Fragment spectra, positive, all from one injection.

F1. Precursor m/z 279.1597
279.156 49
149.024 999 C8H5O3+
Result: Likely formula C16H22O4 ([M+H]+, ion C16H23O4+). Likely class: Benzene and substituted derivatives. Retention time: 1430 s.
Candidates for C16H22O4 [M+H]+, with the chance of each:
Dibutyl phthalate, CCCCOC(=O)c1ccccc1C(=O)OCCCC 0.27
Diisobutyl phthalate, CC(C)COC(=O)c1ccccc1C(=O)OCC(C)C 0.07
Octyl hydrogen phthalate, CCCCCCCCOC(=O)c1ccccc1C(=O)O 0.07
none of these 0.59

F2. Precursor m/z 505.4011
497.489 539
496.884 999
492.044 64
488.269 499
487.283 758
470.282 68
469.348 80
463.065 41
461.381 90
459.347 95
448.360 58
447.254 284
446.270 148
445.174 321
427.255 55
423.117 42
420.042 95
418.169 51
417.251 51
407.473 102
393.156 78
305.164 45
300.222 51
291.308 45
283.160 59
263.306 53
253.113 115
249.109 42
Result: Ion formula probably C30H53N2O4+. A better scan would help confirm this. Much of the strong signal is not assigned to this ion. Retention time: 1434 s.

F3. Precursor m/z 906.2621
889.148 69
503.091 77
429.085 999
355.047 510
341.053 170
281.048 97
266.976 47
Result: Likely siloxane background ion. A better scan would help confirm this. Retention time: 1440 s.

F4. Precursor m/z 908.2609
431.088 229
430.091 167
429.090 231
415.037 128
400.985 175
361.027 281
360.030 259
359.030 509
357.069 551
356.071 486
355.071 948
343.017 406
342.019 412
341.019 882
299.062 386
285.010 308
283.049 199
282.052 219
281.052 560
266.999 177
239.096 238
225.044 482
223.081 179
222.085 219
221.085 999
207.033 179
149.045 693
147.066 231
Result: Low-mass fragments fit 149.045 C5H9O5+, 147.066 C6H11O4+. Formula: undetermined. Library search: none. Retention time: 1440 s.

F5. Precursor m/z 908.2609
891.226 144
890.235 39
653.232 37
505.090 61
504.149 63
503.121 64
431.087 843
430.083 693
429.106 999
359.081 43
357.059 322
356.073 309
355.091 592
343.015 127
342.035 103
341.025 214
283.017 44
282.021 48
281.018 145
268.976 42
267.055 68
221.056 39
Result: Likely siloxane background ion. A better scan would help confirm this. Retention time: 1440 s.

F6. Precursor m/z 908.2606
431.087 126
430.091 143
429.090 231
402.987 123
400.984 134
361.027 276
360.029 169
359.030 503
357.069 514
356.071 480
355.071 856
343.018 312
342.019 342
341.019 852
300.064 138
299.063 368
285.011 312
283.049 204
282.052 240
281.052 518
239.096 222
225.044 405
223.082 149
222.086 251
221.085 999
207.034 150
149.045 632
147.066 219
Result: Low-mass fragments fit 149.045 C5H9O5+, 147.066 C6H11O4+. Formula: undetermined. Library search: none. Retention time: 1450 s.

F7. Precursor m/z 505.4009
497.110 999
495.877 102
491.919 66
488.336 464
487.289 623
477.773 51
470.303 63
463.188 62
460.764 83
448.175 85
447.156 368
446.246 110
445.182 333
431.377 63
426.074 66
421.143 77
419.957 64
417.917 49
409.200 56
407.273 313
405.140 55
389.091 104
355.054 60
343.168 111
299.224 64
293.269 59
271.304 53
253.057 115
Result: Ion formula probably C30H53N2O4+. A better scan would help confirm this. Much of the strong signal is not assigned to this ion. Retention time: 1453 s.

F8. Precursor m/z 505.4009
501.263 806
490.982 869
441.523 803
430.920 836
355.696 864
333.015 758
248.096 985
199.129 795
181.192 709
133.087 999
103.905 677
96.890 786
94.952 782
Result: Ion formula probably C30H53N2O4+. A better scan would help confirm this. Retention time: 1461 s.

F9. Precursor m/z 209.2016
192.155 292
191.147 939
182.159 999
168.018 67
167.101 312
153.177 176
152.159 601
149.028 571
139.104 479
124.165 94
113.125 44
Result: Ion formula probably C13H25N2+. A better scan would help confirm this. Retention time: 1462 s.

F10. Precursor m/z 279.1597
279.158 46 C16H23O4+ (precursor)
149.024 999 C8H5O3+
Result: Likely formula C16H22O4 ([M+H]+, ion C16H23O4+). Likely class: Benzene and substituted derivatives. Retention time: 1465 s.
Candidates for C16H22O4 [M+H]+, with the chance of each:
Dibutyl phthalate, CCCCOC(=O)c1ccccc1C(=O)OCCCC 0.27
Diisobutyl phthalate, CC(C)COC(=O)c1ccccc1C(=O)OCC(C)C 0.07
Octyl hydrogen phthalate, CCCCCCCCOC(=O)c1ccccc1C(=O)O 0.07
none of these 0.59

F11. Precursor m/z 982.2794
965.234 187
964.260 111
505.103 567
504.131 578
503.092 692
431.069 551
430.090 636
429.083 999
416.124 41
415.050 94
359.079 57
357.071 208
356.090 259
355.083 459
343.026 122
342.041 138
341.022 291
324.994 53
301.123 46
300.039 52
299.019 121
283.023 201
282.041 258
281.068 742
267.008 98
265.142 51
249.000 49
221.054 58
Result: Likely siloxane background ion. A better scan would help confirm this. Retention time: 1472 s.

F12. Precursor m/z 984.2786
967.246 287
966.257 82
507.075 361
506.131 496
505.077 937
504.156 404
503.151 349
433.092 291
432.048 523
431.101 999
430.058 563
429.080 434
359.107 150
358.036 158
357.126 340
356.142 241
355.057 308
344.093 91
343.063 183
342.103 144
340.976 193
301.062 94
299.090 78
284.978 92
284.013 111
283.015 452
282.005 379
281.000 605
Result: Likely siloxane background ion. A better scan would help confirm this. Retention time: 1474 s.

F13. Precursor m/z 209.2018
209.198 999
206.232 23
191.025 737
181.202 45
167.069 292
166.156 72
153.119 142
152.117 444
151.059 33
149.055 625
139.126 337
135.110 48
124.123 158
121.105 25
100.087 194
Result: Ion formula C13H25N2+; adduct and structure open. A better scan would help confirm this. Retention time: 1478 s.

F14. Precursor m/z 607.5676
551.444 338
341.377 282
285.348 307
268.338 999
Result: Ion formula C39H75O4+; adduct and structure open. A better scan would help confirm this. Retention time: 1494 s.

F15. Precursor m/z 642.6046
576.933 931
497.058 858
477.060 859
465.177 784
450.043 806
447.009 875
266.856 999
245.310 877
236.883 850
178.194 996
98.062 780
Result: Ion formula probably C39H80NO5+. Retention time: 1496 s.

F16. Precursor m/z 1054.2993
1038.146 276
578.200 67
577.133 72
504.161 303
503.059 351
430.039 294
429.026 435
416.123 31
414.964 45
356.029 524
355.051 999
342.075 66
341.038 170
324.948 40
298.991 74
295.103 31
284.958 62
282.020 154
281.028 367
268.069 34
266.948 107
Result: Likely siloxane background ion. A better scan would help confirm this. Retention time: 1498 s.

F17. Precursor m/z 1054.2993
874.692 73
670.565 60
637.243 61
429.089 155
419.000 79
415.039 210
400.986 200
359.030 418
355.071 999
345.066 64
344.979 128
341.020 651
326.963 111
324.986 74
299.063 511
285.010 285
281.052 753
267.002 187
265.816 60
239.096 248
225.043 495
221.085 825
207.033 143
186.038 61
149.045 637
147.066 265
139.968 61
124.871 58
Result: Low-mass fragments fit 149.045 C5H9O5+, 147.066 C6H11O4+. Formula: undetermined. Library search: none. Retention time: 1498 s.

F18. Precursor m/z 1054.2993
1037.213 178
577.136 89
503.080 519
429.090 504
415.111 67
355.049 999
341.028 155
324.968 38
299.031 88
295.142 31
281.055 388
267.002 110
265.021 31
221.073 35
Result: Likely siloxane background ion. A better scan would help confirm this. Retention time: 1498 s.

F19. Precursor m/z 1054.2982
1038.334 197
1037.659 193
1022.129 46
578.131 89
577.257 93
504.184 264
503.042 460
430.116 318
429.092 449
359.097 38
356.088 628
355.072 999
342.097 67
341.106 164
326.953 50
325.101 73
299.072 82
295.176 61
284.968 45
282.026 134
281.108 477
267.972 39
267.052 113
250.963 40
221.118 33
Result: Likely siloxane background ion. A better scan would help confirm this. Retention time: 1508 s.

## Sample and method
MS platform: LTQ Velos ETD
Sample: method: lipidomics LC-MS/MS positive mode; run type: pooled QC
Title: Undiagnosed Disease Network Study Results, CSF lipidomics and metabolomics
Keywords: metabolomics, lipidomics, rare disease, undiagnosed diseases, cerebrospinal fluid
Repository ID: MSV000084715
